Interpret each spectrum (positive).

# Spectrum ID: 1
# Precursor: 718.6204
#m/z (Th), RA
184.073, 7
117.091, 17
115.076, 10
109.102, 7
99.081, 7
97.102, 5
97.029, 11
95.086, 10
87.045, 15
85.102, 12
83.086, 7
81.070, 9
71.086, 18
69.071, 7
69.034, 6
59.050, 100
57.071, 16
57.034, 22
Low-mass fragments fit 117.091 C6H13O2+, 115.076 C6H11O2+, 109.102 C8H13+, 99.081 C6H11O+, 97.029 C5H5O2+, 95.086 C7H11+, 87.045 C4H7O2+, 85.102 C6H13+, 83.086 C6H11+, 81.070 C6H9+, 71.086 C5H11+, 69.071 C5H9+, 69.034 C4H5O+, 59.050 C3H7O+, 57.071 C4H9+. It comes off at 3531 s.

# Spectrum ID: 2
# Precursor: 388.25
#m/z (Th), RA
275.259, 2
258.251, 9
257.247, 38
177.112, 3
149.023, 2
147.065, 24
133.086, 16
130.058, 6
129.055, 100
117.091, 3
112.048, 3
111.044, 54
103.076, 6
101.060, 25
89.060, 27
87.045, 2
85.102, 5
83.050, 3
Low-mass fragments fit 129.055 C6H9O3+, 111.044 C6H7O2+, 103.076 C5H11O2+, 101.060 C5H9O2+, 89.060 C4H9O2+. Commonly read as 89.060 (polyethylene glycol unit), though other structures fit. It comes off at 3518 s.

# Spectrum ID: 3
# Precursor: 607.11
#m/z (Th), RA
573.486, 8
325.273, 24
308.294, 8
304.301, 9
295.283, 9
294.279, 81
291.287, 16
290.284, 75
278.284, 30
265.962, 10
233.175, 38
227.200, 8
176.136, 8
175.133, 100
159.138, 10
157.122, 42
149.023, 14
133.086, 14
Unknown. It comes off at 3521 s.

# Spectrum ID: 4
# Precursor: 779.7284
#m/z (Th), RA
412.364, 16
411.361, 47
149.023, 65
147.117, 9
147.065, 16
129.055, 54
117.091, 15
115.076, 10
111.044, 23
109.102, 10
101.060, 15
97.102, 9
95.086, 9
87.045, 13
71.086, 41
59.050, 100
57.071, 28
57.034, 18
Low-mass fragments fit 117.091 C6H13O2+, 115.076 C6H11O2+, 111.044 C6H7O2+, 109.102 C8H13+, 101.060 C5H9O2+, 97.102 C7H13+, 95.086 C7H11+, 87.045 C4H7O2+, 71.086 C5H11+, 59.050 C3H7O+, 57.071 C4H9+. It comes off at 3513 s.

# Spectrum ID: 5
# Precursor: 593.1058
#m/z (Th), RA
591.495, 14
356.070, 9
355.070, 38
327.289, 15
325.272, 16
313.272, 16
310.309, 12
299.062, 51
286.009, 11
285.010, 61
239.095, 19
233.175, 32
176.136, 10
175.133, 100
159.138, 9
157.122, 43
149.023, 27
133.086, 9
Reads as siloxane background ion. A better scan would help confirm this. Confidence 0.93. It comes off at 3532 s.

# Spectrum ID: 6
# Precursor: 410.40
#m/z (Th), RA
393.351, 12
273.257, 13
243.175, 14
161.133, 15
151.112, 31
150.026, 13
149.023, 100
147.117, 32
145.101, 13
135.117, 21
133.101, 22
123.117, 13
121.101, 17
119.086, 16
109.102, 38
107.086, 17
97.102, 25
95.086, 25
Low-mass fragments fit 145.101 C11H13+, 123.117 C9H15+, 121.101 C9H13+, 119.086 C9H11+, 109.102 C8H13+, 107.086 C8H11+, 97.102 C7H13+, 95.086 C7H11+. It comes off at 3516 s.

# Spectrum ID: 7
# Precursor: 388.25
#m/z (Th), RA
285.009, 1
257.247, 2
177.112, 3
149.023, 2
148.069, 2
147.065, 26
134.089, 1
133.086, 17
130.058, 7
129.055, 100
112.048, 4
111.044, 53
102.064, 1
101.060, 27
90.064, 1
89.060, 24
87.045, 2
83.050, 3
Low-mass fragments fit 111.044 C6H7O2+, 101.060 C5H9O2+, 89.060 C4H9O2+. Commonly read as 89.060 (polyethylene glycol unit), though other structures fit. It comes off at 3497 s.

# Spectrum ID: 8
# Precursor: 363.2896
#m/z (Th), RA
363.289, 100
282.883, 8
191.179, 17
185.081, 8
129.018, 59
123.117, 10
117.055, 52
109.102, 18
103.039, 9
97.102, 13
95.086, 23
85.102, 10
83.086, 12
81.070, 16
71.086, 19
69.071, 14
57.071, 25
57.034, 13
Low-mass fragments fit 123.117 C9H15+, 117.055 C5H9O3+, 109.102 C8H13+, 103.039 C4H7O3+, 97.102 C7H13+, 95.086 C7H11+, 85.102 C6H13+, 83.086 C6H11+, 81.070 C6H9+, 71.086 C5H11+, 69.071 C5H9+. It comes off at 3522 s.

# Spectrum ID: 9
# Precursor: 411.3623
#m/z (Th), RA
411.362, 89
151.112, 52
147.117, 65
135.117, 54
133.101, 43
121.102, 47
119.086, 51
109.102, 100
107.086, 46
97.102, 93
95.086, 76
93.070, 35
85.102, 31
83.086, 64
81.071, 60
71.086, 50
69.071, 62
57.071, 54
Low-mass fragments fit 121.102 C9H13+, 119.086 C9H11+, 109.102 C8H13+, 107.086 C8H11+, 97.102 C7H13+, 95.086 C7H11+, 93.070 C7H9+, 85.102 C6H13+, 83.086 C6H11+, 81.071 C6H9+, 71.086 C5H11+, 69.071 C5H9+. It comes off at 3514 s.

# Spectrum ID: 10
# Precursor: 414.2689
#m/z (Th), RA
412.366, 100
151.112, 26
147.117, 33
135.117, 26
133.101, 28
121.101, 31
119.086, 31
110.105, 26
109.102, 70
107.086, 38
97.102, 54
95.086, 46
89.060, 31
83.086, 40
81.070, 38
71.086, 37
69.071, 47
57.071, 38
Low-mass fragments fit 147.117 C11H15+, 121.101 C9H13+, 119.086 C9H11+, 109.102 C8H13+, 107.086 C8H11+, 97.102 C7H13+, 95.086 C7H11+, 89.060 C4H9O2+, 83.086 C6H11+, 81.070 C6H9+, 71.086 C5H11+, 69.071 C5H9+, 57.071 C4H9+. Commonly read as 89.060 (polyethylene glycol unit), though other structures fit. It comes off at 3497 s.

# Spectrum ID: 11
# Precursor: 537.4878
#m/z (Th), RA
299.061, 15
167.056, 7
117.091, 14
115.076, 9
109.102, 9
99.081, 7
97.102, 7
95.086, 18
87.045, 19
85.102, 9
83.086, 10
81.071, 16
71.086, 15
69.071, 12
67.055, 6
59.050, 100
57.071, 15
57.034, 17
Low-mass fragments fit 117.091 C6H13O2+, 115.076 C6H11O2+, 109.102 C8H13+, 99.081 C6H11O+, 97.102 C7H13+, 95.086 C7H11+, 87.045 C4H7O2+, 85.102 C6H13+, 83.086 C6H11+, 81.071 C6H9+, 71.086 C5H11+, 69.071 C5H9+, 67.055 C5H7+, 59.050 C3H7O+. It comes off at 3510 s.

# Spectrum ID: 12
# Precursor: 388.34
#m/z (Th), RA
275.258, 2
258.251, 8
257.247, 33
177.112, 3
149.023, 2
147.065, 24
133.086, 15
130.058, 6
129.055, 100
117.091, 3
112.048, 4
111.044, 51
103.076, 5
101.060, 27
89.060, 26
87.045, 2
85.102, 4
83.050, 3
Low-mass fragments fit 129.055 C6H9O3+, 111.044 C6H7O2+, 103.076 C5H11O2+, 101.060 C5H9O2+, 89.060 C4H9O2+. Commonly read as 89.060 (polyethylene glycol unit), though other structures fit. It comes off at 3519 s.

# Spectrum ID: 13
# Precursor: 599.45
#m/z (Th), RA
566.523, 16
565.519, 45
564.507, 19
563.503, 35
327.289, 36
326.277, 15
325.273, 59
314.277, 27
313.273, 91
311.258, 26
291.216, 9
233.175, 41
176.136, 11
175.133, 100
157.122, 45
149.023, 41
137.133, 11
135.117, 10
Unknown. It comes off at 3523 s.

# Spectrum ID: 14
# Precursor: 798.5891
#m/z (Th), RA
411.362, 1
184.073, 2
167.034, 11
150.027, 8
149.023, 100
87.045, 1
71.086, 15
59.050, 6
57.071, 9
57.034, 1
Low-mass fragments fit 71.086 C5H11+, 59.050 C3H7O+, 57.071 C4H9+. It comes off at 3516 s.

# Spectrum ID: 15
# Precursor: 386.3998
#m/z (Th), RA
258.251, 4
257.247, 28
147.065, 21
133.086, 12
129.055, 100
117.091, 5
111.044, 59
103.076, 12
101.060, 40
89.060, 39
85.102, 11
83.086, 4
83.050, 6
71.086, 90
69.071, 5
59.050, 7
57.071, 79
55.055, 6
Low-mass fragments fit 111.044 C6H7O2+, 103.076 C5H11O2+, 101.060 C5H9O2+, 89.060 C4H9O2+, 85.102 C6H13+, 83.050 C5H7O+, 71.086 C5H11+, 59.050 C3H7O+, 57.071 C4H9+, 55.055 C4H7+. Commonly read as 89.060 (polyethylene glycol unit), though other structures fit. It comes off at 3517 s.

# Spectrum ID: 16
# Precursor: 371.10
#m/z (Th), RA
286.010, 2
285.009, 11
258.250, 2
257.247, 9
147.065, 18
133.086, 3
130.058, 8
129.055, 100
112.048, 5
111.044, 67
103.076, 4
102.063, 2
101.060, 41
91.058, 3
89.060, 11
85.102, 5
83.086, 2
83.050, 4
Low-mass fragments fit 111.044 C6H7O2+, 101.060 C5H9O2+, 89.060 C4H9O2+. It comes off at 3515 s.

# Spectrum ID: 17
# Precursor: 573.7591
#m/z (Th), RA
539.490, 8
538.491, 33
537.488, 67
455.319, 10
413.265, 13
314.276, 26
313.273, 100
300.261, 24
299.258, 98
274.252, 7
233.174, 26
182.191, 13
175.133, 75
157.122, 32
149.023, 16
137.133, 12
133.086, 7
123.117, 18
Low-mass fragments fit 123.117 C9H15+. It comes off at 3505 s.

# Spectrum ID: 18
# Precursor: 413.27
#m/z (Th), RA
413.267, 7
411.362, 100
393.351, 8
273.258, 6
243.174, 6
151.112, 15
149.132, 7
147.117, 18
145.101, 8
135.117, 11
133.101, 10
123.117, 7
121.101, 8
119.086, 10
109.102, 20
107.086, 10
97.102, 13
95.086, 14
Low-mass fragments fit 145.101 C11H13+, 123.117 C9H15+, 119.086 C9H11+, 109.102 C8H13+, 107.086 C8H11+, 97.102 C7H13+, 95.086 C7H11+. It comes off at 3515 s.

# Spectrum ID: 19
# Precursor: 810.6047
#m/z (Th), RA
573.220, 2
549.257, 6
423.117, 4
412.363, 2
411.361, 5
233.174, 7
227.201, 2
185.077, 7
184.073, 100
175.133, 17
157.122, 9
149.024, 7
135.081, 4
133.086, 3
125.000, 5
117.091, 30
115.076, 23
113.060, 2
Low-mass fragments fit 117.091 C6H13O2+, 115.076 C6H11O2+. It comes off at 3523 s.

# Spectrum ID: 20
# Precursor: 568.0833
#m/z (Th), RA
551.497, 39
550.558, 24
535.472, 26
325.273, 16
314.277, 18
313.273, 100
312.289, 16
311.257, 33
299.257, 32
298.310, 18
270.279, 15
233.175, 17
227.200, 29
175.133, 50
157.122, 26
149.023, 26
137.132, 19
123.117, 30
Low-mass fragments fit 123.117 C9H15+. It comes off at 3526 s.

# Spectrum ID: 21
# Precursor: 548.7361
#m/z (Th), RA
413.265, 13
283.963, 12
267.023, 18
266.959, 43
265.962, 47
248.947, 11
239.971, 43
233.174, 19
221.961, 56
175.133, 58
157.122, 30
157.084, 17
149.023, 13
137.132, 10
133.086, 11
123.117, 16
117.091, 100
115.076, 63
Low-mass fragments fit 123.117 C9H15+, 117.091 C6H13O2+, 115.076 C6H11O2+. It comes off at 3522 s.

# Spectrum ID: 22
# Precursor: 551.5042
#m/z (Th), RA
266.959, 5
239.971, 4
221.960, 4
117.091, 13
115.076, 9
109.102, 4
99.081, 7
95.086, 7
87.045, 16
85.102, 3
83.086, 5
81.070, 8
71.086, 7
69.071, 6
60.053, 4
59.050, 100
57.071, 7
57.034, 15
Low-mass fragments fit 117.091 C6H13O2+, 115.076 C6H11O2+, 99.081 C6H11O+, 95.086 C7H11+, 87.045 C4H7O2+, 81.070 C6H9+, 71.086 C5H11+, 69.071 C5H9+, 59.050 C3H7O+, 57.034 C3H5O+. It comes off at 3500 s.

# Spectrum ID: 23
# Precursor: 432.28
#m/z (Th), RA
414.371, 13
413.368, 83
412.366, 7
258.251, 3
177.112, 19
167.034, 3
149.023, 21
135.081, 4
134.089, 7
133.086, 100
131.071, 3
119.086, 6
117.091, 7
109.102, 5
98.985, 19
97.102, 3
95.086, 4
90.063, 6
Low-mass fragments fit 119.086 C9H11+, 117.091 C6H13O2+. It comes off at 3506 s.

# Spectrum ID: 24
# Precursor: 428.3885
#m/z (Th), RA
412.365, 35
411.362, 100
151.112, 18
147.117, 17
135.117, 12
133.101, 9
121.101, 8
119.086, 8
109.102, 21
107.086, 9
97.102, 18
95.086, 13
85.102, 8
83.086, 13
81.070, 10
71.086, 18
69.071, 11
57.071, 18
Low-mass fragments fit 121.101 C9H13+, 119.086 C9H11+, 109.102 C8H13+, 107.086 C8H11+, 97.102 C7H13+, 95.086 C7H11+, 85.102 C6H13+, 83.086 C6H11+, 81.070 C6H9+, 71.086 C5H11+, 69.071 C5H9+. It comes off at 3511 s.

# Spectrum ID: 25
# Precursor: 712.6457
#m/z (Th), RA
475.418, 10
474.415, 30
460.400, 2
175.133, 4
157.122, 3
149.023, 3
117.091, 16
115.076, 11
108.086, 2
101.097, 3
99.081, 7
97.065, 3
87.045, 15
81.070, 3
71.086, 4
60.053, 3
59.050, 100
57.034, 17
Low-mass fragments fit 117.091 C6H13O2+, 115.076 C6H11O2+, 99.081 C6H11O+, 87.045 C4H7O2+, 59.050 C3H7O+. It comes off at 3512 s.

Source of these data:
Species: Theonella swinhoei
MS platform: Q Exactive
Run details: strain: yellow chemotype; material: whole sponge
Dataset: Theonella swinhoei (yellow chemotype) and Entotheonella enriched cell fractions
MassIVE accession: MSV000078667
